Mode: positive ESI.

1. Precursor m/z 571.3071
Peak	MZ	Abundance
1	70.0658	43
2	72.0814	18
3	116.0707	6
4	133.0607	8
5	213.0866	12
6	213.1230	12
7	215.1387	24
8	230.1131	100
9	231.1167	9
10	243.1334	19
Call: Small ions: 116.0707 C5H10NO2+, 72.0814 C4H10N+, 70.0658 C4H8N+. Formula candidates: C27H48N4O5PS+ 0.31. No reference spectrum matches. tR 6.4 min. Collision energy 30.

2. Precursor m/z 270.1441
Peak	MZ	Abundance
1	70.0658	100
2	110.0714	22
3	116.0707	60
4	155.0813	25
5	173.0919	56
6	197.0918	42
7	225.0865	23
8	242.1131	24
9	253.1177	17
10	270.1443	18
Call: [M+H]+ of C12H19N3O4; probably Pro-Gly-Pro, O=C(NCC(=O)N1CCCC1C(=O)O)C1CCCN1 or a near isomer. (p = 0.77). tR 6.5 min. Collision energy 30.
Annotated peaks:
  70.0658 C4H8N+
  110.0714 C5H8N3+ loss of C7H12O4
  116.0707 C5H10NO2+ loss of C7H10N2O2
  155.0813 C7H11N2O2+ loss of C5H9NO2
  173.0919 C7H13N2O3+ loss of C5H7NO
  197.0918 C9H13N2O3+ loss of C3H7NO
  225.0865 C10H13N2O4+ loss of C2H7N
  242.1131 C10H16N3O4+ loss of C2H4
  253.1177 C12H17N2O4+ loss of NH3
  270.1443 precursor
Chance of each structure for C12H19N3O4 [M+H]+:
  Pro-Gly-Pro, O=C(NCC(=O)N1CCCC1C(=O)O)C1CCCN1: 0.30
  none of these: 0.70

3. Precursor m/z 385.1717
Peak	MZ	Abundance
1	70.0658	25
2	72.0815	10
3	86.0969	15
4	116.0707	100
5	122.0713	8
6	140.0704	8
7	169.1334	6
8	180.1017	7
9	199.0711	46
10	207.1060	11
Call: C16H25N4O7+; most likely C16H24N4O7 as [M+H]+. No structure assigned. (p = 0.74). tR 6.4 min. Collision energy 30.
Annotated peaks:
  70.0658 C4H8N+
  72.0815 C4H10N+
  86.0969 C5H12N+
  116.0707 C5H10NO2+
  122.0713 C6H8N3+
  140.0704 C7H10NO2+
  169.1334 C9H17N2O+
  180.1017 C10H14NO2+
  199.0711 C8H11N2O4+ loss of C8H14N2O3

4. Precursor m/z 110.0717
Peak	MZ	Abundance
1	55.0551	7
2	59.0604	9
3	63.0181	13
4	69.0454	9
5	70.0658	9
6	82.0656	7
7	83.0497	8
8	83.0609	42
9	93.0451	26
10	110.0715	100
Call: C5H8N3+; most likely C5H7N3 as [M+H]+. No structure assigned. (p = 0.87). tR 6.4 min. Collision energy 30.
Annotated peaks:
  55.0551 C4H7+ loss of CHN3
  69.0454 C3H5N2+ loss of C2H3N
  70.0658 C4H8N+ loss of CN2
  83.0609 C4H7N2+ loss of HCN
  93.0451 C5H5N2+ loss of NH3
  110.0715 precursor

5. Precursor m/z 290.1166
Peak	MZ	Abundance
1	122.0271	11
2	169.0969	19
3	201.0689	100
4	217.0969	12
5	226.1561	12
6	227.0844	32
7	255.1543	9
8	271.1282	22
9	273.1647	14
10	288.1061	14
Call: Ion formula probably C11H20N3O4S+. (p = 0.65). tR 6.0 min. Collision energy 30.
Annotated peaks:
  122.0271 C3H8NO2S+ loss of C8H12N2O2
  169.0969 C8H13N2O2+ loss of C3H7NO2S
  201.0689 C8H13N2O2S+ loss of C3H7NO2
  226.1561 C11H20N3O2+ loss of O2S
  227.0844 C10H15N2O2S+ loss of CH5NO2

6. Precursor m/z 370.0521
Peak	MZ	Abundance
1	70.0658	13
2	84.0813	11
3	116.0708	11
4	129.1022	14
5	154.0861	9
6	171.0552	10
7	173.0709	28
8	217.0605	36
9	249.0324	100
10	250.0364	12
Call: Ion formula probably C14H16N3O5S2+. (p = 0.58). tR 6.3 min. Collision energy 30.
Annotated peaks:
  70.0658 C4H8N+
  84.0813 C5H10N+
  116.0708 C5H10NO2+
  154.0861 C8H12NO2+
  171.0552 C10H7N2O+ loss of C4H9NO4S2
  173.0709 C10H9N2O+ loss of C4H7NO4S2
  217.0605 C11H9N2O3+ loss of C3H7NO2S2
  249.0324 C11H9N2O3S+ loss of C3H7NO2S

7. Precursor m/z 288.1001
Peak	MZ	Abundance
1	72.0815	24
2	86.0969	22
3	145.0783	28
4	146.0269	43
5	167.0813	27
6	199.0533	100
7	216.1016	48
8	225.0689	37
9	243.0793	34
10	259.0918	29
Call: Losses from the precursor: CH3NO to 243.0793. Small ions: 86.0969 C5H12N+, 72.0815 C4H10N+. No confident formula. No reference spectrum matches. tR 6.6 min. Collision energy 30.

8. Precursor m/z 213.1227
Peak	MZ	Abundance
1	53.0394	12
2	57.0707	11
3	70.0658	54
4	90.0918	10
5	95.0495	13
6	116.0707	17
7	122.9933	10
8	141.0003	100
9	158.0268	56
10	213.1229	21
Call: C10H17N2O3+; most likely C10H16N2O3 as [M+H]+. No structure assigned. tR 6.1 min. Collision energy 30.

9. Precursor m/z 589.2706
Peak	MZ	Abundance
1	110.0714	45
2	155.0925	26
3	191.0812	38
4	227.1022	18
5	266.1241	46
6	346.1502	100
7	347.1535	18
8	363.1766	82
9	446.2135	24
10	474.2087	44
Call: C26H37N8O8+; most likely C26H36N8O8 as [M+H]+. No structure assigned. (p = 0.83). tR 6.4 min. Collision energy 30.
Annotated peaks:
  110.0714 C5H8N3+
  155.0925 C6H11N4O+
  191.0812 C10H11N2O2+
  227.1022 C10H15N2O4+
  446.2135 C20H28N7O5+ loss of C6H9NO3
  474.2087 C21H28N7O6+ loss of C5H9NO2
Chance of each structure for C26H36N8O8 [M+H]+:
  NC(=O)CCC(NC(=O)C(Cc1cnc[nH]1)NC(=O)C1CCCN1C(=O)C1CCC(=O)N1)C(=O)N1CCCC1C(=O)O (in silico): 0.14
  none of these: 0.86

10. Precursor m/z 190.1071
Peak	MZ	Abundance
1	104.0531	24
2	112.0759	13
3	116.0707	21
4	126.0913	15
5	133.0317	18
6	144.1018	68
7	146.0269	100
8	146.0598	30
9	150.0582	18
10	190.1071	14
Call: The ion is C8H16NO4+. Much of the strong signal is not assigned to this ion. tR 6.4 min. Collision energy 30.

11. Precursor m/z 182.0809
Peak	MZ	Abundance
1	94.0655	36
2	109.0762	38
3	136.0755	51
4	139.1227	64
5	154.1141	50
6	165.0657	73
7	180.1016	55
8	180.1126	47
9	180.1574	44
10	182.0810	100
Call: Ion formula probably C9H12NO3+. The spectrum may be mixed. tR 6.3 min. Collision energy 30.

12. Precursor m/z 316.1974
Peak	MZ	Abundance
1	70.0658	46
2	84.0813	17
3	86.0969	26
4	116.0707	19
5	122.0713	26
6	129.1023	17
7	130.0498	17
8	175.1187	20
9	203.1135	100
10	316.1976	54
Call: Ion formula probably C13H26N5O4+. (p = 0.84). tR 6.4 min. Collision energy 30.
Annotated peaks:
  70.0658 C4H8N+
  84.0813 C5H10N+
  86.0969 C5H12N+
  116.0707 C5H10NO2+
  122.0713 C6H8N3+ loss of C7H18N2O4
  129.1023 C6H13N2O+ loss of C7H13N3O3
  130.0498 C5H8NO3+ loss of C8H18N4O
  175.1187 C6H15N4O2+ loss of C7H11NO2
  203.1135 C7H15N4O3+ loss of C6H11NO
  316.1976 precursor

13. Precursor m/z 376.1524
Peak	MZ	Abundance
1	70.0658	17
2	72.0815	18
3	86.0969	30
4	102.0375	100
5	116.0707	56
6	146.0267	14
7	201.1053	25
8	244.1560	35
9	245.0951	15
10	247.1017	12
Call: Small ions: 116.0707 C5H10NO2+, 86.0969 C5H12N+, 72.0815 C4H10N+, 70.0658 C4H8N+. No confident formula. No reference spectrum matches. tR 6.5 min. Collision energy 30.

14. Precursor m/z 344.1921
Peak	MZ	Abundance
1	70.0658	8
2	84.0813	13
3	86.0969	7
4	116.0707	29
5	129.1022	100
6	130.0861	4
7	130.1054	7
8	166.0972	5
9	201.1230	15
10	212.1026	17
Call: Small ions: 129.1022 C6H13N2O+, 116.0707 C5H10NO2+, 86.0969 C5H12N+, 84.0813 C5H10N+, 70.0658 C4H8N+. Formula candidates: C14H26N5O5+ 0.37. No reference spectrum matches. tR 6.2 min. Collision energy 30.

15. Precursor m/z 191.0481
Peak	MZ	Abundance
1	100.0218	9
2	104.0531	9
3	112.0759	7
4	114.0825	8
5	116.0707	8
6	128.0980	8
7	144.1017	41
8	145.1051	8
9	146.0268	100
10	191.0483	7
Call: C6H11N2O3S+; most likely C6H10N2O3S as [M+H]+. No structure assigned. (p = 0.89). tR 6.3 min. Collision energy 30.
Annotated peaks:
  100.0218 C4H6NS+ loss of C2H5NO3
  104.0531 C4H10NS+ loss of C2HNO3
  112.0759 C6H10NO+ loss of HNO2S
  116.0707 C5H10NO2+ loss of CHNOS
  146.0268 C5H8NO2S+ loss of CH3NO
  191.0483 precursor

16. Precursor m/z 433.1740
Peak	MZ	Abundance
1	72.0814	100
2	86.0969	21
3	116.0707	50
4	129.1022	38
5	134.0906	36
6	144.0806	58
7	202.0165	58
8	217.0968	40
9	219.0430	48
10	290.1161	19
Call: Small ions: 144.0806 C10H10N+, 129.1022 C6H13N2O+, 116.0707 C5H10NO2+, 86.0969 C5H12N+, 72.0814 C4H10N+. No confident formula. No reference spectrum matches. tR 6.3 min. Collision energy 30.

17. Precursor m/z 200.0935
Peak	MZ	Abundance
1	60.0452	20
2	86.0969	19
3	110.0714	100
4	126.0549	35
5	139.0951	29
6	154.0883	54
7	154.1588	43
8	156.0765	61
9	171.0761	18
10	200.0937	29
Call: Losses from the precursor: CH2O2 to 154.0883. Small ions: 126.0549 C6H8NO2+, 110.0714 C5H8N3+, 86.0969 C5H12N+. No confident formula. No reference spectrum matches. tR 6.0 min. Collision energy 30.

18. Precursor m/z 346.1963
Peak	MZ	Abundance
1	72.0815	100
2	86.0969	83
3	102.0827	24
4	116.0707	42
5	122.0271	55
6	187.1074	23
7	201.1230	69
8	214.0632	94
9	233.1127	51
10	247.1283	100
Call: Ion formula probably C15H28N3O6+. This spectrum alone may not be enough to confirm it. (p = 0.66). tR 6.5 min. Collision energy 30.
Annotated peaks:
  72.0815 C4H10N+
  86.0969 C5H12N+
  116.0707 C5H10NO2+
  187.1074 C8H15N2O3+ loss of C7H13NO3
  201.1230 C9H17N2O3+ loss of C6H11NO3
  233.1127 C9H17N2O5+ loss of C6H11NO
  247.1283 C10H19N2O5+ loss of C5H9NO

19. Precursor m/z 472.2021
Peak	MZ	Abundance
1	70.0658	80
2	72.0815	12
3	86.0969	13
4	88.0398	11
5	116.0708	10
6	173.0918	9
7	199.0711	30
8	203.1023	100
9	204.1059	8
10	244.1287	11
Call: Small ions: 173.0918 C7H13N2O3+, 116.0708 C5H10NO2+, 88.0398 C3H6NO2+, 86.0969 C5H12N+, 72.0815 C4H10N+, 70.0658 C4H8N+. No confident formula. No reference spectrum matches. tR 6.5 min. Collision energy 30.

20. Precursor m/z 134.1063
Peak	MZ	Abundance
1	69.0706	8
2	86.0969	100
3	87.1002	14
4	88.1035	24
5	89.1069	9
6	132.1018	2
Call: Small ions: 86.0969 C5H12N+, 69.0706 C5H9+. No confident formula. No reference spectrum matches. tR 6.0 min. Collision energy 30.

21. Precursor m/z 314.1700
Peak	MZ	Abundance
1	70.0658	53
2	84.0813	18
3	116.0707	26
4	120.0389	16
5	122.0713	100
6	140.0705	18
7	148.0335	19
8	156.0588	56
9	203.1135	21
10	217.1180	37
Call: Small ions: 140.0705 C7H10NO2+, 122.0713 C6H8N3+, 116.0707 C5H10NO2+, 84.0813 C5H10N+, 70.0658 C4H8N+. No confident formula. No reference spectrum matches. tR 6.5 min. Collision energy 30.

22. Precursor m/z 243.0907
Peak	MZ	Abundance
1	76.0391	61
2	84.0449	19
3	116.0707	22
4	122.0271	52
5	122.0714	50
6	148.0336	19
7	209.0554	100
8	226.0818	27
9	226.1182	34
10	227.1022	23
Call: Small ions: 122.0714 C6H8N3+, 116.0707 C5H10NO2+, 84.0449 C4H6NO+, 76.0391 C2H6NO2+. No confident formula. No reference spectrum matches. tR 6.6 min. Collision energy 30.

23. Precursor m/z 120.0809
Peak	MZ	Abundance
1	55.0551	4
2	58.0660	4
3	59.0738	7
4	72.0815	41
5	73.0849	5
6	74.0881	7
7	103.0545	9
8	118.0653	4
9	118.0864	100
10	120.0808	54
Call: The ion is C8H10N+. May be an in-source fragment. tR 6.0 min. Collision energy 30.

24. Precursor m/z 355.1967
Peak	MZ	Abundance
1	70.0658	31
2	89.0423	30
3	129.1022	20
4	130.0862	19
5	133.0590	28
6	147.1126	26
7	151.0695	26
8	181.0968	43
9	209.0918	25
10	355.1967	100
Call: [M+H]+ of C16H26N4O5; probably PyroGlu-Pro-Lys, NCCCCC(NC(=O)C1CCCN1C(=O)C1CCC(=O)N1)C(=O)O or a near isomer. (p = 0.75). tR 6.3 min. Collision energy 30.
Annotated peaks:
  70.0658 C4H8N+
  129.1022 C6H13N2O+
  130.0862 C6H12NO2+
  147.1126 C6H15N2O2+
  181.0968 C9H13N2O2+ loss of C7H14N2O3
  209.0918 C10H13N2O3+ loss of C6H14N2O2
  355.1967 precursor
Chance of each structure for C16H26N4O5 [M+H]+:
  PyroGlu-Pro-Lys, NCCCCC(NC(=O)C1CCCN1C(=O)C1CCC(=O)N1)C(=O)O: 0.43
  C=CC(=O)NCC(=O)N1CCCC1C(=O)NC(CCCCN)C(=O)O (in silico): 0.03
  C=C(NC(C)=O)C(=O)N1CCCC1C(=O)NC(CCCCN)C(=O)O (in silico): 0.03
  none of these: 0.51

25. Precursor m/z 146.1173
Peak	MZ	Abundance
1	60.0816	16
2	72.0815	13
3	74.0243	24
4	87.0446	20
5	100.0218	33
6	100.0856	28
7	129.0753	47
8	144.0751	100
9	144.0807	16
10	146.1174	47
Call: Ion formula probably C7H16NO2+. tR 6.1 min. Collision energy 30.

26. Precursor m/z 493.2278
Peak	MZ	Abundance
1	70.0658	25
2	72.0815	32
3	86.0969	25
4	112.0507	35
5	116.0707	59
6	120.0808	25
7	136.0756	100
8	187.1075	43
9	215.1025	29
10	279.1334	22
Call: Ion formula probably C23H33N4O8+. (p = 0.58). tR 6.4 min. Collision energy 30.
Annotated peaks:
  70.0658 C4H8N+
  72.0815 C4H10N+
  86.0969 C5H12N+
  112.0507 C4H6N3O+
  116.0707 C5H10NO2+
  120.0808 C8H10N+
  136.0756 C8H10NO+
  187.1075 C8H15N2O3+
  215.1025 C9H15N2O4+
  279.1334 C14H19N2O4+

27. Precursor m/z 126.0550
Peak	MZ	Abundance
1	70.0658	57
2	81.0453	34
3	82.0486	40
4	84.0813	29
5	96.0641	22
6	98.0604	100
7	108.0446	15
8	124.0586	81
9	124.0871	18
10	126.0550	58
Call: The ion is C6H8NO2+. tR 6.4 min. Collision energy 30.

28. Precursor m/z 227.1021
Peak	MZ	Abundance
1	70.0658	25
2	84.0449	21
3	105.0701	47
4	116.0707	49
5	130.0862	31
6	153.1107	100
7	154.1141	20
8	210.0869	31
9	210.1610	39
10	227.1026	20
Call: Ion formula probably C10H15N2O4+. tR 6.2 min. Collision energy 30.

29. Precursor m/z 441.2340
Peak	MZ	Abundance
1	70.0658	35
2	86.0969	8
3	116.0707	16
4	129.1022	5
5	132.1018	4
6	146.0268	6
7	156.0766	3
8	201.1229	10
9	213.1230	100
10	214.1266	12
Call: C20H33N4O7+; most likely C20H32N4O7 as [M+H]+. No structure assigned. (p = 0.88). tR 6.2 min. Collision energy 30.
Annotated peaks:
  70.0658 C4H8N+
  86.0969 C5H12N+
  116.0707 C5H10NO2+
  129.1022 C6H13N2O+
  201.1229 C9H17N2O3+
  213.1230 C10H17N2O3+
Chance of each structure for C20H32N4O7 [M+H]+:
  CCC(C)C(NC(=O)C(N)CC(=O)O)C(=O)N1CCCC1C(=O)N1CCCC1C(=O)O (in silico): 0.04
  CC(C)CC(N)C(=O)NC(CC(=O)O)C(=O)N1CCCC1C(=O)N1CCCC1C(=O)O (in silico): 0.03
  CC(C)CC(NC(=O)C(N)CC(=O)O)C(=O)N1CCCC1C(=O)N1CCCC1C(=O)O (in silico): 0.03
  none of these: 0.90

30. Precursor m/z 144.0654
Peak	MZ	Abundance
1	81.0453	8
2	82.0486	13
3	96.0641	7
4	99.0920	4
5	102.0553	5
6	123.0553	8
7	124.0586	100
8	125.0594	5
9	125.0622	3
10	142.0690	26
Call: The ion is C6H10NO3+. Another ion of the same compound would help confirm this. Much of the strong signal is not assigned to this ion. tR 6.5 min. Collision energy 30.

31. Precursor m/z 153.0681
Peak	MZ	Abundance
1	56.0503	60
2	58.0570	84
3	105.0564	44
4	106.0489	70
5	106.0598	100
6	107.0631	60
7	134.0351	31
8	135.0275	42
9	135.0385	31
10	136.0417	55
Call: Losses from the precursor: NH3 to 136.0417, CH2O2 to 107.0631. No confident formula. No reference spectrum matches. tR 6.5 min. Collision energy 30.

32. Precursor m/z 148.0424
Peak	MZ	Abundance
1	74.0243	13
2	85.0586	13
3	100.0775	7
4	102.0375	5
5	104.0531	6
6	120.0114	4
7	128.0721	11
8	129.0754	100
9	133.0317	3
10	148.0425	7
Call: The ion is C5H10NO2S+. This scan alone may not settle the call. Much of the strong signal is not assigned to this ion. tR 6.6 min. Collision energy 30.

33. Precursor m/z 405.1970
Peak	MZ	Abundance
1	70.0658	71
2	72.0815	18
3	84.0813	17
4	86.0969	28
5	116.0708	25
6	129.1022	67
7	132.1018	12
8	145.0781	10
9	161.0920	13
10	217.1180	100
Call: Ion formula probably C16H29N4O8+. (p = 0.63). tR 6.3 min. Collision energy 30.
Annotated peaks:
  70.0658 C4H8N+
  72.0815 C4H10N+
  84.0813 C5H10N+
  86.0969 C5H12N+
  116.0708 C5H10NO2+
  129.1022 C6H13N2O+
  132.1018 C6H14NO2+
  161.0920 C6H13N2O3+
  217.1180 C9H17N2O4+ loss of C7H12N2O4
Chance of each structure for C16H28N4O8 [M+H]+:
  CC(O)C(NC(=O)C1CCCN1C(=O)C(NC(=O)C(N)CO)C(C)O)C(=O)O (in silico): 0.05
  CC(O)C(NC(=O)C(N)CO)C(=O)NC(C(=O)N1CCCC1C(=O)O)C(C)O (in silico): 0.04
  CC(O)C(N)C(=O)NC(CO)C(=O)NC(C(=O)N1CCCC1C(=O)O)C(C)O (in silico): 0.03
  CC(O)C(N)C(=O)NC(CO)C(=O)N1CCCC1C(=O)NC(C(=O)O)C(C)O (in silico): 0.03
  none of these: 0.85

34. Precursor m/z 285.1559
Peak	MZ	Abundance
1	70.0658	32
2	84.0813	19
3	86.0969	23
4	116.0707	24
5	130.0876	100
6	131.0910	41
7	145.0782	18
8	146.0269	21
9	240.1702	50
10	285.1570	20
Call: Small ions: 116.0707 C5H10NO2+, 86.0969 C5H12N+, 84.0813 C5H10N+, 70.0658 C4H8N+. No confident formula. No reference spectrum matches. tR 6.3 min. Collision energy 30.

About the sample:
Source: Mus musculus gut microbiota
MS platform: Thermo Q Exactive Orbitrap
Method: HILIC positive mode
Time: 24 h
Dose: 4 g/L
Treatment: 13C-inulin
Material: culture medium of fecal microbiota
Run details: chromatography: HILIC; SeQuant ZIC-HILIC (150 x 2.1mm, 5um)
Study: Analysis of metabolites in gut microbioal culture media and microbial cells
